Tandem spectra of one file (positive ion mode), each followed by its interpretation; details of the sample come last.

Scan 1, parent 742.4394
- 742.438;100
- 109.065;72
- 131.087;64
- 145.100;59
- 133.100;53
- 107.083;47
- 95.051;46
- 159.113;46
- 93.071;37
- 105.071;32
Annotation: Ion formula C38H64NO13+; adduct and structure open. It comes off at 2.6 min.

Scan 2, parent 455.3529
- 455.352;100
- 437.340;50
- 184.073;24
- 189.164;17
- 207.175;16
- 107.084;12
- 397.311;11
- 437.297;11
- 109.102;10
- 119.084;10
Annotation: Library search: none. No formula scored well. Neutral losses: H2O to 437.340. By mass alone: 109.102 C8H13+. It comes off at 3.5 min.

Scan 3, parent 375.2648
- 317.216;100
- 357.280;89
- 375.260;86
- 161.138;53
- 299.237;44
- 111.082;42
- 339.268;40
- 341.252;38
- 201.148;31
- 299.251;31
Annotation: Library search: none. No formula scored well. It comes off at 5.3 min.

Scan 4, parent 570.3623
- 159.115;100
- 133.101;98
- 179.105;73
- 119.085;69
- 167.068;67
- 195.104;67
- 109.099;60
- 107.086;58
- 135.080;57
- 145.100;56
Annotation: Ion formula C30H52NO9+; adduct and structure open. This scan alone may not settle the call. It comes off at 3.1 min.

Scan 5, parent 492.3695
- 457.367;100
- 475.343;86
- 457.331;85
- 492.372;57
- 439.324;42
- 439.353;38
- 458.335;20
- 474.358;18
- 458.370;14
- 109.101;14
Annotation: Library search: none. No formula scored well. Neutral losses: NH3 to 475.343, H2O to 474.358, H2O + NH3 to 457.331. By mass alone: 109.101 C8H13+. It comes off at 4.8 min.

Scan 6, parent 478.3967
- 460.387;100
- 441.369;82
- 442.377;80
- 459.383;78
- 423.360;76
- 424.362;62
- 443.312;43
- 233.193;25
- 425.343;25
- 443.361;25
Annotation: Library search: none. No formula scored well. Neutral losses: H2O to 460.387. It comes off at 5.3 min.

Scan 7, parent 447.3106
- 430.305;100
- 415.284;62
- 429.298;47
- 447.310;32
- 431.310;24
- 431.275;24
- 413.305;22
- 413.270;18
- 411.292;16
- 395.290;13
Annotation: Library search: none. No formula scored well. Neutral losses: H2O to 429.298, CH4O to 415.284. It comes off at 2.9 min.

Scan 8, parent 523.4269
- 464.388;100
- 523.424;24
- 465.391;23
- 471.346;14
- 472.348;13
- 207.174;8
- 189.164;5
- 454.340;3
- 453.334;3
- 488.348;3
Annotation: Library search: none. Ranked ion formulas (unconfirmed): C34H55N2O2+, score 0.19. It comes off at 4.7 min.

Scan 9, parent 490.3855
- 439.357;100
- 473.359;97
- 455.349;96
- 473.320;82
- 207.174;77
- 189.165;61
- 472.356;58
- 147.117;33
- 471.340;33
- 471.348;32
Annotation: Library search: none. No formula scored well. Neutral losses: NH3 to 473.359, H2O + NH3 to 455.349. It comes off at 3.5 min.

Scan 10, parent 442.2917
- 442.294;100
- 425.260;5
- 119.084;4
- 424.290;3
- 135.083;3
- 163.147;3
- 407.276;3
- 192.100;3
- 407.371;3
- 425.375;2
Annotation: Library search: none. No formula scored well. It comes off at 3.2 min.

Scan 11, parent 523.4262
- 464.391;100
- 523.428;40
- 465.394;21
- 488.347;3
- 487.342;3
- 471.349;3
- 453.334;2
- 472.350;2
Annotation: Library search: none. Ranked ion formulas (unconfirmed): C34H55N2O2+, score 0.23. It comes off at 4.3 min.

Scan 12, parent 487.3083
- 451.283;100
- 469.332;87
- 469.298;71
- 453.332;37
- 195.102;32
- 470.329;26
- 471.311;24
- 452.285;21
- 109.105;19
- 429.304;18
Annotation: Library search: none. No formula scored well. Neutral losses: H2O to 469.298. It comes off at 4.6 min.

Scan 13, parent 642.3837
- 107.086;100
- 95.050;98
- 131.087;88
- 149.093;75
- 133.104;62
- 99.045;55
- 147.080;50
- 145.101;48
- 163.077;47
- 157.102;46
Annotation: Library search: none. No formula scored well. By mass alone: 157.102 C12H13+, 145.101 C11H13+, 107.086 C8H11+, 99.045 C5H7O2+, 95.050 C6H7O+. It comes off at 2.7 min.

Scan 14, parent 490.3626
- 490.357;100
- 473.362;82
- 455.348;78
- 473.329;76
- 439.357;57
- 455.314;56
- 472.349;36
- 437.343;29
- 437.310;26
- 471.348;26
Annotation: Ion formula probably C30H49O5+. The selected precursor is its M+1 isotope peak. It comes off at 4.2 min.

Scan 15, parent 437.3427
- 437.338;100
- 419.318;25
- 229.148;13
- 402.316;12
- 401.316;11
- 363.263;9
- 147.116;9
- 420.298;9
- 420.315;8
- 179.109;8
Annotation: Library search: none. No formula scored well. Neutral losses: NH3 to 420.315. It comes off at 4.8 min.

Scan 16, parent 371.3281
- 268.263;100 (C17H34NO+)
- 269.266;14
- 371.328;10 (C21H43N2O3+ (precursor))
Annotation: Ion formula probably C21H43N2O3+. (p = 0.66). It comes off at 4.1 min.

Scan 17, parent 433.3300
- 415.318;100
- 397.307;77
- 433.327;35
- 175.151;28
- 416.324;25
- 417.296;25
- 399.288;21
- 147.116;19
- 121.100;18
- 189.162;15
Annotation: Ion formula probably C27H45O4+. This ion alone may not settle the call. It comes off at 4.2 min.

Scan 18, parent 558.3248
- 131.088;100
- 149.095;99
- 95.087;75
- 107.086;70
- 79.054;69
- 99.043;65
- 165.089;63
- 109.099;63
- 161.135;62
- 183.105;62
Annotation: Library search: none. No formula scored well. By mass alone: 107.086 C8H11+, 79.054 C6H7+. It comes off at 3.0 min.

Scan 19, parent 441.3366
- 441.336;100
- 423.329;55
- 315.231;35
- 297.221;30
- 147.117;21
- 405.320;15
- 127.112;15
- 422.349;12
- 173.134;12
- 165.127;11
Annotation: Ion formula C29H45O3+; adduct and structure open. It comes off at 5.0 min.

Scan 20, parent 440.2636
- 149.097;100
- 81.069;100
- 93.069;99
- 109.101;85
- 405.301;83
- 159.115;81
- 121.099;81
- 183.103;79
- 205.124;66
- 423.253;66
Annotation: Ion formula probably C23H38NO7+. It comes off at 3.0 min.

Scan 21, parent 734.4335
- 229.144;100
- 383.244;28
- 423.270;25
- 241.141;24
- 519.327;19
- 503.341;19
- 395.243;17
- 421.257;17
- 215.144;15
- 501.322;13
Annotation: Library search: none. No formula scored well. It comes off at 2.8 min.

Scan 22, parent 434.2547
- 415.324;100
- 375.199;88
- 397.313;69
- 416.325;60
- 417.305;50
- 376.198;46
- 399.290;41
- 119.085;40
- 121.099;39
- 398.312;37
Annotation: Ion formula probably C24H36NO6+. Much of the strong signal is not assigned to this ion. It comes off at 3.9 min.

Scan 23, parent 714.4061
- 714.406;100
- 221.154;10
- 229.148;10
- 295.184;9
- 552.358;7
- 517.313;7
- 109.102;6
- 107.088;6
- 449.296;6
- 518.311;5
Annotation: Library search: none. No formula scored well. It comes off at 4.4 min.

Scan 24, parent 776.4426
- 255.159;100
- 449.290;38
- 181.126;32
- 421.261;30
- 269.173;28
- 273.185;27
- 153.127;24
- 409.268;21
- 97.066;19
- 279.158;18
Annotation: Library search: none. No formula scored well. It comes off at 4.1 min.

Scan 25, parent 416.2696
- 319.283;100 (C18H39O4+ loss of H3NO3S)
- 151.097;39 (C6H15O4+)
- 89.060;11 (C4H9O2+)
- 320.285;10
- 133.087;10
- 336.311;6
- 319.333;4
- 397.306;3
- 399.291;3
- 189.164;3
Annotation: Tentatively 2-[2-(2-dodecoxyethoxy)ethoxy]ethyl hydrogen sulfate, CCCCCCCCCCCCOCCOCCOCCOS(=O)(=O)O or a related isomer (C18H38O7S, [M+NH4]+). This scan alone may not settle the call. (p = 0.51). It comes off at 5.3 min.
Structure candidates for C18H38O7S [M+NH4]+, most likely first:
- 2-[2-(2-dodecoxyethoxy)ethoxy]ethyl hydrogen sulfate, CCCCCCCCCCCCOCCOCCOCCOS(=O)(=O)O 0.51
- other 0.49

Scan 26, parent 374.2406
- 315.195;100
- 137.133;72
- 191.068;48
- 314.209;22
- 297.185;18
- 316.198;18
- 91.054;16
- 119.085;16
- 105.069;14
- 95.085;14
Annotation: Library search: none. No formula scored well. By mass alone: 105.069 C8H9+, 95.085 C7H11+, 91.054 C7H7+. It comes off at 4.4 min.

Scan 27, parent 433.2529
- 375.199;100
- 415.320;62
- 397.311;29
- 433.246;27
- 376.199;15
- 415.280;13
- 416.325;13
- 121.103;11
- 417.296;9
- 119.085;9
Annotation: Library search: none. No formula scored well. By mass alone: 119.085 C9H11+. It comes off at 4.0 min.

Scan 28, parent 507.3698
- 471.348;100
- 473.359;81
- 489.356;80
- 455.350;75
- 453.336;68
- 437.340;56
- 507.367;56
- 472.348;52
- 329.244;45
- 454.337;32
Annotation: Ion formula probably C30H51O6+. It comes off at 2.8 min.

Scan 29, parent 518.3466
- 501.319;100 (C30H45O6+ loss of NH3)
- 483.309;72 (C30H43O5+ loss of H2O + NH3)
- 518.344;48 (C30H48NO6+ (precursor))
- 465.299;36 (C30H41O4+ loss of 2 H2O + NH3)
- 109.102;30 (C8H13+)
- 500.317;28
- 484.316;20 (C30H44O5+•)
- 467.316;18
- 119.084;16
- 161.095;14
Annotation: Ion formula probably C30H48NO6+. (p = 0.57). It comes off at 5.2 min.

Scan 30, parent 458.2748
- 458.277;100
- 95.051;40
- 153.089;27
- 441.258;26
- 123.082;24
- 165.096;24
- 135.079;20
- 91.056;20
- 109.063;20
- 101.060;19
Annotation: Ion formula probably C23H40NO8+. It comes off at 2.6 min.

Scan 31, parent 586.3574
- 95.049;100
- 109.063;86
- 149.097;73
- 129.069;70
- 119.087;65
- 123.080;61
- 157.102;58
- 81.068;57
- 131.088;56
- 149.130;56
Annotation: Ion formula probably C30H52NO10+. This scan alone may not settle the call. It comes off at 2.9 min.

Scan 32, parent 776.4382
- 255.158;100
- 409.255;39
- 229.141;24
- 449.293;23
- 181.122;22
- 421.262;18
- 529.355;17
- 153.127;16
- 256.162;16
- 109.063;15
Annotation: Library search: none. No formula scored well. It comes off at 3.5 min.

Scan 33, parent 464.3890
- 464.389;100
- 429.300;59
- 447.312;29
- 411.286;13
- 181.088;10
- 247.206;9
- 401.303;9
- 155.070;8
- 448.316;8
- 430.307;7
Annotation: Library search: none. No formula scored well. It comes off at 4.6 min.

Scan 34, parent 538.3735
- 503.335;100 (C30H47O6+ loss of H2O + NH3)
- 289.216;66 (C19H29O2+)
- 480.381;38 (C29H52O5+•)
- 487.343;29
- 485.322;29
- 137.096;28 (C9H13O+)
- 335.221;26 (C20H31O4+)
- 271.203;23
- 107.086;22 (C8H11+)
- 207.173;22 (C14H23O+)
Annotation: Ion formula probably C30H52NO7+. This spectrum alone may not be enough to confirm it. (p = 0.55). It comes off at 3.0 min.

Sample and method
Source given for the study: eudicotyledons
Mass spectrometer: Maxis II q-TOF
Preparation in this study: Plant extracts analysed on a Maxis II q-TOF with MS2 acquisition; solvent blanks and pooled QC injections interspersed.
Data set: Various plant parts
